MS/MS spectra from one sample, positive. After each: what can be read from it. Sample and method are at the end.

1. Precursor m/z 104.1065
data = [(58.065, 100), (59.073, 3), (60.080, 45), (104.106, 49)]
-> Tentatively Choline, C[N+](C)(C)CCO or a related isomer (C5H14NO, [M]+). Estimated probability 0.62. It comes off at 1.2 min.
Ranked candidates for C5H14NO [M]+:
Choline, C[N+](C)(C)CCO 46%
something else 54%
Fragment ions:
104.106 precursor
60.080 C3H10N+ (C2H4O lost)
58.065 C3H8N+ (C2H6O lost)

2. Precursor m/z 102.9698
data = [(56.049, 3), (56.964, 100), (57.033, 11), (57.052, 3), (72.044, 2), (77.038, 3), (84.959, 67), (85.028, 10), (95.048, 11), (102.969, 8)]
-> Likely calcium adduct ion: CaCH3O3+. Estimated probability 0.91. It comes off at 1.2 min.

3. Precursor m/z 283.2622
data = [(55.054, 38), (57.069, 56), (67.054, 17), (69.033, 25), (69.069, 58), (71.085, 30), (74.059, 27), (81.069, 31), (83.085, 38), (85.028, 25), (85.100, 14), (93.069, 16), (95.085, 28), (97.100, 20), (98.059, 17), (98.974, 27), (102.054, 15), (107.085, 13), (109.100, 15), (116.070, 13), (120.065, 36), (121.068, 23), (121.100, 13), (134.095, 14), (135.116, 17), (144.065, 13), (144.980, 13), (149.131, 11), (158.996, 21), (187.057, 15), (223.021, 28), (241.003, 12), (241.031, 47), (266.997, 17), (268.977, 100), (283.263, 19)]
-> Composition C18H35O2+; not identified further. It comes off at 1.2 min.

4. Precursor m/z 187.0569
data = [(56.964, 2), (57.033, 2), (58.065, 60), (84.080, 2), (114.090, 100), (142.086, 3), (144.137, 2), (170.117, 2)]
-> Not annotated. It comes off at 1.2 min.

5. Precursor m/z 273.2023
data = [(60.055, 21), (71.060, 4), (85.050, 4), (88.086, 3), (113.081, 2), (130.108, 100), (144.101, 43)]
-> No confident match or formula. It comes off at 1.3 min.

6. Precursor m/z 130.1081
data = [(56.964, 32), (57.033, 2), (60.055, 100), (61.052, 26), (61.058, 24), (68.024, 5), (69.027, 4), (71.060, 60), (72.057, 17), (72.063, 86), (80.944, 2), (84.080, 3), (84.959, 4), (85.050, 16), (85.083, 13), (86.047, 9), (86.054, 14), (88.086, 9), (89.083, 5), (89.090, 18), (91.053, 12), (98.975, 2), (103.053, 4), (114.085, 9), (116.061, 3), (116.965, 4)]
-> Ion C4H12N5+, likely [M+H]+ of C4H11N5; structure open. It comes off at 1.3 min.

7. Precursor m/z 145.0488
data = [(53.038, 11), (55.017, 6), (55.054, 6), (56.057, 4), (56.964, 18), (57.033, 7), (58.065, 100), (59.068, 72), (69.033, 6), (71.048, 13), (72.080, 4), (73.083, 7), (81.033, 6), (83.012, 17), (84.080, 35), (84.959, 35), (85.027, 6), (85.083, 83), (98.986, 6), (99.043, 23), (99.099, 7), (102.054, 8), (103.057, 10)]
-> Losses from the precursor: CH2O2 to 99.043, C2H2O3 to 71.048. Small ions: 99.043 C5H7O2+, 85.027 C4H5O2+, 83.012 C4H3O2+, 81.033 C5H5O+, 71.048 C4H7O+, 69.033 C4H5O+, 57.033 C3H5O+, 55.054 C4H7+, 55.017 C3H3O+, 53.038 C4H5+. It comes off at 1.3 min.

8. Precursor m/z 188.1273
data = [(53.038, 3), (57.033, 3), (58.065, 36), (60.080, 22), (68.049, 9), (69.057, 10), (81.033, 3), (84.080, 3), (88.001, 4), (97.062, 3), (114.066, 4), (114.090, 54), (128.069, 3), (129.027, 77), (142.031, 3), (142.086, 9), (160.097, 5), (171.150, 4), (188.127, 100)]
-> Composition C9H18NO3+; not identified further. Estimated probability 0.99. It comes off at 1.3 min.
Fragment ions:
188.127 precursor
160.097 C7H14NO3+ (C2H4 lost)
142.086 C7H12NO2+ (C2H6O lost)
128.069 C6H10NO2+ (C3H8O lost)
114.090 C6H12NO+ (C3H6O2 lost)
88.001 C2H2NO3+ (C7H16 lost)
84.080 C5H10N+ (C4H8O3 lost)
81.033 C5H5O+ (C4H13NO2 lost)
68.049 C4H6N+ (C5H12O3 lost)
60.080 C3H10N+ (C6H8O3 lost)
58.065 C3H8N+ (C6H10O3 lost)
57.033 C3H5O+ (C6H13NO2 lost)
53.038 C4H5+ (C5H13NO3 lost)

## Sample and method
Sample origin: Homo sapiens
MS platform: Orbitrap Fusion Lumos
Preparation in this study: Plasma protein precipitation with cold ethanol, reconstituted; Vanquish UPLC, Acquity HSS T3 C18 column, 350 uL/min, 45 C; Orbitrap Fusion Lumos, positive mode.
Extract: cold ethanol protein precipitation
Material: plasma (NIST RM 8231 suite)
Group: suite 1 material B
Method: C18 HSS T3, positive mode
Dataset: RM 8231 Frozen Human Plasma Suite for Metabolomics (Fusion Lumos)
